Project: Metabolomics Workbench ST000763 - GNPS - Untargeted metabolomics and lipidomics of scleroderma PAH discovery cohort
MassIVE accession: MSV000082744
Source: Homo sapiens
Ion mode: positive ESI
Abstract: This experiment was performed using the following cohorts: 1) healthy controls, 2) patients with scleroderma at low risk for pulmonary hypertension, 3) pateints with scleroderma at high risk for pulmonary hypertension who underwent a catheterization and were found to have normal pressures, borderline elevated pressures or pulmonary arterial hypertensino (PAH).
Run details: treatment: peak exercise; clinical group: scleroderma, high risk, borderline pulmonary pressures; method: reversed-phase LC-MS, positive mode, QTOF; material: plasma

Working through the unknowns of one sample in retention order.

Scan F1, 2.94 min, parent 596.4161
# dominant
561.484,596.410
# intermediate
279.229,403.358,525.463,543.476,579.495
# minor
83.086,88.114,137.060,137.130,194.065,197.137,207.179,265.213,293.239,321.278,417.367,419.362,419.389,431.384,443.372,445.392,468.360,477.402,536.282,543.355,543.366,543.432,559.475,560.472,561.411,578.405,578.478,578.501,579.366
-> Ion formula probably C33H58NO8+. Some main peaks are unassigned, so the spectrum may be mixed.

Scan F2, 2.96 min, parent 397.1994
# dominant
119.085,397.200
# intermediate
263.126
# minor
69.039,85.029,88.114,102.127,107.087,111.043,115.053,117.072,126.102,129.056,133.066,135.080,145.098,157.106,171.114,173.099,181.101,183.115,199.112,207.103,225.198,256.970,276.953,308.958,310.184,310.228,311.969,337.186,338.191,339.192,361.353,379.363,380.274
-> The ion is C24H29O5+. This scan alone may not settle the call. Estimated probability 0.96.
Annotated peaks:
- 397.200 precursor
- 207.103 C12H15O3+
- 199.112 C14H15O+
- 135.080 C9H11O+
- 129.056 C6H9O3+
- 119.085 C9H11+

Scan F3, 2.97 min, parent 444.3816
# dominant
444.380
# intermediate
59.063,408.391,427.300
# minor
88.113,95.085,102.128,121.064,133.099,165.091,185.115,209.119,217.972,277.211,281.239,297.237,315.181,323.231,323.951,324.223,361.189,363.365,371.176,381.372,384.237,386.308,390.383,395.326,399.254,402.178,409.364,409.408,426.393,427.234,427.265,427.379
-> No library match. Formula: undetermined. Small ions: 102.128 C6H16N+, 88.113 C5H14N+.

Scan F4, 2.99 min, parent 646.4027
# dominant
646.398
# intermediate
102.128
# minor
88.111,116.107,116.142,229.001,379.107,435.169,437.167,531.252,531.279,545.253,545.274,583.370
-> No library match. Formula: undetermined. Small ions: 102.128 C6H16N+, 88.111 C5H14N+.

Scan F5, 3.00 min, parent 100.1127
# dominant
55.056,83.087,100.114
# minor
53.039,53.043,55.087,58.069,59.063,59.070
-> The ion is C6H14N+.

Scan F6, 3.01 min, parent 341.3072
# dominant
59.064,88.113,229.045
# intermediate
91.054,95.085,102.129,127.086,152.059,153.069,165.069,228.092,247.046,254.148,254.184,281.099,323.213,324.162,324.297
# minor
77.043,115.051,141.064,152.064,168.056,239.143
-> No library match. Formula: undetermined. Small ions: 102.129 C6H16N+, 95.085 C7H11+, 91.054 C7H7+. Often a marker: 91.054 (benzyl or tropylium); isomers are possible.

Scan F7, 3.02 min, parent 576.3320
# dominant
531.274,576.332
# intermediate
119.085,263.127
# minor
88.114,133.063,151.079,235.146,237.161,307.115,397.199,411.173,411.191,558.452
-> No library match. Formula: undetermined. Losses from the precursor: C2H7N to 531.274. Small ions: 119.085 C9H11+.

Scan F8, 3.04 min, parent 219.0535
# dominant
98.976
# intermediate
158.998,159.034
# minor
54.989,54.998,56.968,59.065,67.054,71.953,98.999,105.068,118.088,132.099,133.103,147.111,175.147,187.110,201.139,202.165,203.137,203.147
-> Reads as metal adduct ion. Estimated probability 0.60.

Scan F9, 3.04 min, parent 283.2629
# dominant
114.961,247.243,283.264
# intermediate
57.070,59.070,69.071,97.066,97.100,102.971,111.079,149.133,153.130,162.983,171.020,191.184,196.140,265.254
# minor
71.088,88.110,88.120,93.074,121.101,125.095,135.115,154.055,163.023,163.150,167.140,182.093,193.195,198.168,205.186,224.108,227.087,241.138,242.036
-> The ion is C18H35O2+.

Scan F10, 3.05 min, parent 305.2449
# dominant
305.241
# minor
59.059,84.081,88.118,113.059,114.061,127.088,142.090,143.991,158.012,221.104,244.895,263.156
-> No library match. Formula: undetermined. Small ions: 84.081 C5H10N+, 59.059 C2H7N2+. Often a marker: 84.081 (lysine or pipecolate immonium); isomers are possible.

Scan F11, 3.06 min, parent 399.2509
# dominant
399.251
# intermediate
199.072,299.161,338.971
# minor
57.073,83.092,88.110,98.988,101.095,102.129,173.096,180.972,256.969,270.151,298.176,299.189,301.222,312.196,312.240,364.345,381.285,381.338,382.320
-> The ion is C18H40O7P+. This scan alone may not settle the call.

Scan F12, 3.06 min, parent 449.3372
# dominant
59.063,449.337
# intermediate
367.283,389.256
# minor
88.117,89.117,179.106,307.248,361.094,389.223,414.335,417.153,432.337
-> The ion is C26H45N2O4+. This ion alone may not settle the call.

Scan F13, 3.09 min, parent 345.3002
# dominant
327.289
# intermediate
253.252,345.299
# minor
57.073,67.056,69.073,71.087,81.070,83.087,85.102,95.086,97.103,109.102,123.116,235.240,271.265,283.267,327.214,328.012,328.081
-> A weak lead: MG 17:0, C20H40O4, [M+H]+. Estimated probability 0.62.
Annotated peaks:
- 345.299 precursor
- 327.289 C20H39O3+ loss of H2O
- 271.265 C17H35O2+ loss of C3H6O2
- 253.252 C17H33O+ loss of C3H8O3

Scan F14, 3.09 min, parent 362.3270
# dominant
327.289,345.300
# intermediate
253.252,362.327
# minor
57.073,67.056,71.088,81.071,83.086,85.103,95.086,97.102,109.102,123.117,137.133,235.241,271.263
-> Probably MG 17:0, C20H40O4, as [M+NH4]+. Estimated probability 0.83.
Annotated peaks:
- 362.327 precursor
- 345.300 C20H41O4+ loss of NH3
- 327.289 C20H39O3+ loss of H2O + NH3
- 271.263 C17H35O2+ loss of C3H9NO2
- 253.252 C17H33O+
- 95.086 C7H11+

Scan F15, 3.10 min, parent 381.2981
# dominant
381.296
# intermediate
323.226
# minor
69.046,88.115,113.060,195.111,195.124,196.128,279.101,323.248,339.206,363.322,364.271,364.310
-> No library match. Formula: undetermined. Losses from the precursor: NH3 to 364.271. Small ions: 113.060 C6H9O2+.

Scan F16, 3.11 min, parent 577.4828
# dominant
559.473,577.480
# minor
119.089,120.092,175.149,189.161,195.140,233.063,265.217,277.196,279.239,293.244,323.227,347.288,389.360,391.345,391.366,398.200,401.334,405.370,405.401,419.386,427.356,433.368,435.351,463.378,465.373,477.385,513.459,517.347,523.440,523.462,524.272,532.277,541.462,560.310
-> Ion C36H65O5+, likely [M+H]+ of C36H64O5; structure open. This scan alone may not settle the call. Estimated probability 0.74.
Annotated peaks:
- 577.480 precursor
- 559.473 C36H63O4+ loss of H2O
- 541.462 C36H61O3+ loss of 2 H2O
- 463.378 C29H51O4+
- 277.196 C21H25+
